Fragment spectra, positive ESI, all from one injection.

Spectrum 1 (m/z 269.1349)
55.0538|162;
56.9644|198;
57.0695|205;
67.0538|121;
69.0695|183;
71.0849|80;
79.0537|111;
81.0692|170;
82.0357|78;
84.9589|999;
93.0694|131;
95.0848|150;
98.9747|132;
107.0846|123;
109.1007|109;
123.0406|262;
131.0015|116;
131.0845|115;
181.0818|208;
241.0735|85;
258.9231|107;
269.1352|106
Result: Likely formula C12H22O5 ([M+Na]+, ion C12H22NaO5+). Estimated probability 0.74. Retention time: 539 s.
Assigned peaks: m/z 55.0538 C4H7+; m/z 57.0695 C4H9+; m/z 67.0538 C5H7+; m/z 69.0695 C5H9+; m/z 71.0849 C5H11+; m/z 79.0537 C6H7+; m/z 81.0692 C6H9+; m/z 93.0694 C7H9+; m/z 95.0848 C7H11+; m/z 107.0846 C8H11+; m/z 109.1007 C8H13+; m/z 123.0406 C5H8NaO2+; m/z 131.0845 C10H11+; m/z 181.0818 C8H14NaO3+ (loss of C4H8O2); m/z 269.1352 precursor

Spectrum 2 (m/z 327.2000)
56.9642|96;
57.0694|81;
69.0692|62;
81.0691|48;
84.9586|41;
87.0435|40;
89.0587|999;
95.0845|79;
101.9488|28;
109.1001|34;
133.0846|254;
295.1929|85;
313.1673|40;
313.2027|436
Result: Likely heptaethylene glycol, OCCOCCOCCOCCOCCOCCOCCO (C14H30O8, [M+H]+). Class: Organooxygen compounds. Estimated probability 0.79. Retention time: 554 s.
Assigned peaks: m/z 57.0694 C4H9+; m/z 69.0692 C5H9+; m/z 81.0691 C6H9+; m/z 87.0435 C4H7O2+; m/z 89.0587 C4H9O2+ (*CCOCCO); m/z 95.0845 C7H11+; m/z 133.0846 C6H13O3+ (*CCOCCOCCO)
Structure candidates for C14H30O8 [M+H]+, most likely first: heptaethylene glycol, OCCOCCOCCOCCOCCOCCOCCO 0.79; something else 0.21

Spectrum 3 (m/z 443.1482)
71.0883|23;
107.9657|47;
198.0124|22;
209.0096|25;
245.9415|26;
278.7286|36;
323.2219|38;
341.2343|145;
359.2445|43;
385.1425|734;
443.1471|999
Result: Candidate ion formulas, none certain: C19H32KO7S+ (score 0.21, explains 52%). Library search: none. Retention time: 554 s.

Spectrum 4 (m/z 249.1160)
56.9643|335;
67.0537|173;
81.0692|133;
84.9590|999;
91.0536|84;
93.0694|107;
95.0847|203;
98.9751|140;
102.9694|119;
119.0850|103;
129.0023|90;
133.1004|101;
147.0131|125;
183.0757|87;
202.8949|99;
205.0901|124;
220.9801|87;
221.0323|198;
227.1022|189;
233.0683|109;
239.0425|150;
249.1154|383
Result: Small ions: 133.1004 C10H13+, 119.0850 C9H11+, 95.0847 C7H11+, 93.0694 C7H9+, 91.0536 C7H7+, 81.0692 C6H9+, 67.0537 C5H7+. Formula: undetermined. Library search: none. Retention time: 579 s.

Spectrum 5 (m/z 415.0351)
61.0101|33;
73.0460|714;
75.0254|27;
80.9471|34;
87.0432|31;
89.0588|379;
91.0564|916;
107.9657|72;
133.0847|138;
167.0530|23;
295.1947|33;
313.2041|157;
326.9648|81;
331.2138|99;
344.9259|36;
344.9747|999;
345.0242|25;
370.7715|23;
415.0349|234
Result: Small ions: 133.0847 C6H13O3+, 89.0588 C4H9O2+. Formula: undetermined. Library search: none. Retention time: 590 s.

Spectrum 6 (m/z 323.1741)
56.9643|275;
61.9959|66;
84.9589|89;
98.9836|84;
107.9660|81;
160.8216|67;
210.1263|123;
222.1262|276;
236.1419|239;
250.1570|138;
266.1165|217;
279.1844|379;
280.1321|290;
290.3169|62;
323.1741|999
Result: Tentatively Apovincaminic acid, CCC12C=C(C(=O)O)n3c4c(c5ccccc53)CCN(CCC1)C42 (C20H22N2O2, [M+H]+). Class: Eburnan-type alkaloids. Estimated probability 0.66. Retention time: 592 s.
Assigned peaks: m/z 210.1263 C15H16N+; m/z 222.1262 C16H16N+; m/z 236.1419 C17H18N+ (loss of C3H5NO2); m/z 250.1570 C18H20N+ (loss of C2H3NO2); m/z 266.1165 C17H16NO2+ (loss of C3H7N); m/z 279.1844 C19H23N2+ (loss of CO2); m/z 323.1741 precursor
Structure candidates, most likely first: Apovincaminic acid, CCC12C=C(C(=O)O)n3c4c(c5ccccc53)CCN(CCC1)C42 as [M+H]+ 0.66; CCC12CCCN3CCc4c(n(c5ccccc45)C(O)(C(=O)O)C1)C32 as [M+H-H2O]+ 0.03; something else 0.31

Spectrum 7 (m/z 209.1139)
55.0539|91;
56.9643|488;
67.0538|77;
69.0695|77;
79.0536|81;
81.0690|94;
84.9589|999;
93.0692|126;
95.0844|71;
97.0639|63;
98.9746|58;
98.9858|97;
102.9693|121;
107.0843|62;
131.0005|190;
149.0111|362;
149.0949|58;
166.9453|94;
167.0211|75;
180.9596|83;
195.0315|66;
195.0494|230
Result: Ion formula C10H18NaO3+; adduct and structure open. Some main peaks are unassigned, so the spectrum may be mixed. Retention time: 599 s.

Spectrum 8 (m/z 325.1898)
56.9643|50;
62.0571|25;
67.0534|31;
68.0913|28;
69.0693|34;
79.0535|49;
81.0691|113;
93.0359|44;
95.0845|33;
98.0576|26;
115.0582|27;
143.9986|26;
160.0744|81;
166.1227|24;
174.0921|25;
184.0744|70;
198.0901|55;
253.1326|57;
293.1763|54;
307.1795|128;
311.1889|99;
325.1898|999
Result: Small ions: 95.0845 C7H11+, 81.0691 C6H9+, 79.0535 C6H7+, 69.0693 C5H9+, 67.0534 C5H7+. Formula: undetermined. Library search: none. Retention time: 600 s.

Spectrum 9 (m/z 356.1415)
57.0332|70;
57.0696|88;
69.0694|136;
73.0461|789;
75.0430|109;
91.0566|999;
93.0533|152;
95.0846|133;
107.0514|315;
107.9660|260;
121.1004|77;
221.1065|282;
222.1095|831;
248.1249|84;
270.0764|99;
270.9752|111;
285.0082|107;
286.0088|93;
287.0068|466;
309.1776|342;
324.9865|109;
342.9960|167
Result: Ion formula C19H22N3O2S+; adduct and structure open. A better scan would help confirm this. Retention time: 609 s.

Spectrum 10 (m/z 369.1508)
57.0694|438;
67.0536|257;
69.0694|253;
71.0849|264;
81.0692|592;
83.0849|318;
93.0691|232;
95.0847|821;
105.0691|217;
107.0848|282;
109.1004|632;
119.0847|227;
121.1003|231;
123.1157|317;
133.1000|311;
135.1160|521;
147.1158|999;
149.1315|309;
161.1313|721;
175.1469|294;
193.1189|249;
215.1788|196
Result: Losses from the precursor: C6H8O6 to 193.1189. Small ions: 161.1313 C12H17+, 149.1315 C11H17+, 147.1158 C11H15+, 135.1160 C10H15+, 133.1000 C10H13+, 123.1157 C9H15+, 121.1003 C9H13+, 119.0847 C9H11+, 109.1004 C8H13+, 107.0848 C8H11+, 105.0691 C8H9+, 95.0847 C7H11+, 93.0691 C7H9+, 83.0849 C6H11+, 81.0692 C6H9+, 71.0849 C5H11+, 69.0694 C5H9+, 67.0536 C5H7+, 57.0694 C4H9+. Candidate ion formulas, none certain: C16H26NaO8+ (score 0.30, explains 100%). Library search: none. Retention time: 612 s.

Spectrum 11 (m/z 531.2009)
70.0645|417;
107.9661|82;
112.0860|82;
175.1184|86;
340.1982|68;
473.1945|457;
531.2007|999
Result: Small ions: 112.0860 C5H10N3+, 70.0645 C4H8N+. Formula: undetermined. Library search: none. Retention time: 618 s.

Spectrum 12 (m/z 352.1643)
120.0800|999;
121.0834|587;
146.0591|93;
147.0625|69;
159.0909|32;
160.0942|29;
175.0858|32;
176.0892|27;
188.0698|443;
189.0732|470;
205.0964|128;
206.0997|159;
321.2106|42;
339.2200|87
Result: Likely H-phe-trp-oh, NC(Cc1ccccc1)C(=O)NC(Cc1c[nH]c2ccccc12)C(=O)O or a close isomer (C20H21N3O3, [M+H]+). Class: Carboxylic acids and derivatives. Estimated probability 0.86. Retention time: 624 s.
Assigned peaks: m/z 120.0800 C8H10N+; m/z 146.0591 C9H8NO+; m/z 188.0698 C11H10NO2+; m/z 205.0964 C11H13N2O2+
Structure candidates for C20H21N3O3 [M+H]+, most likely first: H-phe-trp-oh, NC(Cc1ccccc1)C(=O)NC(Cc1c[nH]c2ccccc12)C(=O)O 0.86; something else 0.14

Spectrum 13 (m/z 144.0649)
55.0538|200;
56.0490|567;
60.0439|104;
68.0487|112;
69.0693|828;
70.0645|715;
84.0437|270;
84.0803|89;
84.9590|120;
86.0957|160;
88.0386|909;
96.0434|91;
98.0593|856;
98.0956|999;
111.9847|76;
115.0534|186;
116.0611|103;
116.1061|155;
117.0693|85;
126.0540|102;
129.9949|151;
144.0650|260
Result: Ion formula C6H10NO3+; adduct and structure open. Estimated probability 0.98. Retention time: 633 s.
Assigned peaks: m/z 55.0538 C4H7+ (loss of C2H3NO3); m/z 56.0490 C3H6N+ (loss of C3H4O3); m/z 60.0439 C2H6NO+ (loss of C4H4O2); m/z 68.0487 C4H6N+ (loss of C2H4O3); m/z 69.0693 C5H9+ (loss of CHNO3); m/z 70.0645 C4H8N+ (loss of C2H2O3); m/z 84.0437 C4H6NO+ (loss of C2H4O2); m/z 88.0386 C3H6NO2+ (loss of C3H4O); m/z 96.0434 C5H6NO+ (loss of CH4O2); m/z 98.0593 C5H8NO+ (loss of CH2O2); m/z 126.0540 C6H8NO2+ (loss of H2O); m/z 144.0650 precursor

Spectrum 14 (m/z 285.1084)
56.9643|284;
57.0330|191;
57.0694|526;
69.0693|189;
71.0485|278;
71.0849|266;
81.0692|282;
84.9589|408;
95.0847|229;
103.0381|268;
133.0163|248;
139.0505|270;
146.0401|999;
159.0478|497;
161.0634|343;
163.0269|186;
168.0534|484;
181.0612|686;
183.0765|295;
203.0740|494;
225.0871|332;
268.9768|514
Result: Best ion formula, uncertain: C15H18NaO4+. Retention time: 642 s.

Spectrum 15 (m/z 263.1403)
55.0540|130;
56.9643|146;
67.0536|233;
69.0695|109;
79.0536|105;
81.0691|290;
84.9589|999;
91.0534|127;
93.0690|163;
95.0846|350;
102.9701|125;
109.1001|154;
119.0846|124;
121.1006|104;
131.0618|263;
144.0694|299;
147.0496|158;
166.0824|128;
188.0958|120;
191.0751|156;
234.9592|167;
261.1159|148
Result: Small ions: 121.1006 C9H13+, 119.0846 C9H11+, 109.1001 C8H13+, 95.0846 C7H11+, 93.0690 C7H9+, 91.0534 C7H7+, 81.0691 C6H9+, 79.0536 C6H7+, 69.0695 C5H9+, 67.0536 C5H7+, 55.0540 C4H7+. Formula: undetermined. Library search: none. Retention time: 643 s.

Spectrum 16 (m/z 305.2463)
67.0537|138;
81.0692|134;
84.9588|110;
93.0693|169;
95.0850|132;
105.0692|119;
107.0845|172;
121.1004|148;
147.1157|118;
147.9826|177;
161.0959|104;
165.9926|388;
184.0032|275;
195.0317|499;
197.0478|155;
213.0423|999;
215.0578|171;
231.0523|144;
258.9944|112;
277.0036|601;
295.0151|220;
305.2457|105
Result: Best ion formula, uncertain: C20H33O2+. Some main peaks are unassigned, so the spectrum may be mixed. Retention time: 652 s.

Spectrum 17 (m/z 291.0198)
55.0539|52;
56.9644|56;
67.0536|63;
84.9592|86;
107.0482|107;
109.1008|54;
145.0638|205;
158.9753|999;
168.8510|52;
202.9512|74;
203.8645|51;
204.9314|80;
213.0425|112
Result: Small ions: 67.0536 C5H7+, 55.0539 C4H7+. Formula: undetermined. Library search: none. Retention time: 654 s.

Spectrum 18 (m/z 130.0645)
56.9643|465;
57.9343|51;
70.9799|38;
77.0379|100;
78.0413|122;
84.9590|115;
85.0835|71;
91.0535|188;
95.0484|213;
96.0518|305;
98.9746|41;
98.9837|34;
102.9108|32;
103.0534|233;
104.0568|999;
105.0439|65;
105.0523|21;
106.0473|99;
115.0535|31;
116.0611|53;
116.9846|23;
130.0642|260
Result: Ion formula C9H8N+; adduct and structure open. A better scan would help confirm this. Some main peaks are unassigned, so the spectrum may be mixed. Retention time: 669 s.

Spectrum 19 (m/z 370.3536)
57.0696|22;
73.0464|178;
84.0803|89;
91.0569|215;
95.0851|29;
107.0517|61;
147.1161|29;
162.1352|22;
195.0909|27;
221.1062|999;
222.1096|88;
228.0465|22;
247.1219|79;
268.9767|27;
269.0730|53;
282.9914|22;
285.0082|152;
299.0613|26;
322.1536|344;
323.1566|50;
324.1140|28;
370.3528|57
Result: Best ion formula, uncertain: C27H45+. What was isolated is the M+1 isotope of that ion. Retention time: 674 s.

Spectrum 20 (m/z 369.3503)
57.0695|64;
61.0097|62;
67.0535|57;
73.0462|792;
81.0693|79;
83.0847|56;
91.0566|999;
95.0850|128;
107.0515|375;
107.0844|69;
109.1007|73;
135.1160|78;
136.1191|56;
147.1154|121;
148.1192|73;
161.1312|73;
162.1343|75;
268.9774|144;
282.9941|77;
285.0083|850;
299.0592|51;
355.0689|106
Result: Ion formula C27H45+; adduct and structure open. A better scan would help confirm this. Some main peaks are unassigned, so the spectrum may be mixed. Retention time: 692 s.

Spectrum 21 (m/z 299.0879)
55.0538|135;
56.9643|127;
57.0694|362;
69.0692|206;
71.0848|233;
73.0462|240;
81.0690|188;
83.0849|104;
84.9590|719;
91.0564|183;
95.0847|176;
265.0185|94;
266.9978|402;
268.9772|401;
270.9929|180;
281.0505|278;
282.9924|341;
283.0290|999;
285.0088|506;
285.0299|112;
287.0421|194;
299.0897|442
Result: Best ion formula, uncertain: C15H16NaO5+. This ion alone may not settle the call. Some main peaks are unassigned, so the spectrum may be mixed. Retention time: 696 s.

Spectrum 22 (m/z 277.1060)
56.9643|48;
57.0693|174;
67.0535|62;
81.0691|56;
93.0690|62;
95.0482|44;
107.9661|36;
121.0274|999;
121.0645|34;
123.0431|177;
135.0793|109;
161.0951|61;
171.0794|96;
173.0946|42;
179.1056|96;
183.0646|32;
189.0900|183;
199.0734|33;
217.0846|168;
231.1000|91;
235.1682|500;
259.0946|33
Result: Likely formula C15H16O5 ([M+H]+, ion C15H17O5+). Estimated probability 0.86. Retention time: 697 s.
Assigned peaks: m/z 57.0693 C4H9+; m/z 67.0535 C5H7+; m/z 81.0691 C6H9+; m/z 93.0690 C7H9+; m/z 95.0482 C6H7O+; m/z 121.0274 C7H5O2+; m/z 123.0431 C7H7O2+; m/z 135.0793 C9H11O+; m/z 161.0951 C11H13O+; m/z 171.0794 C12H11O+; m/z 173.0946 C12H13O+; m/z 179.1056 C11H15O2+ (loss of C4H2O3); m/z 189.0900 C12H13O2+ (loss of C3H4O3); m/z 217.0846 C13H13O3+ (loss of C2H4O2); m/z 231.1000 C14H15O3+ (loss of CH2O2)

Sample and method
Species: Homo sapiens
Instrument: Orbitrap Fusion Lumos
Preparation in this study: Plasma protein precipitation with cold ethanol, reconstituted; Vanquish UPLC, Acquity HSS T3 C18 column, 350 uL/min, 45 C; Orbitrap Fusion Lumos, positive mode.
Run details: material: plasma (NIST RM 8231 suite); extract: cold ethanol protein precipitation; group: suite 2 material B; method: C18 HSS T3, positive mode
Project: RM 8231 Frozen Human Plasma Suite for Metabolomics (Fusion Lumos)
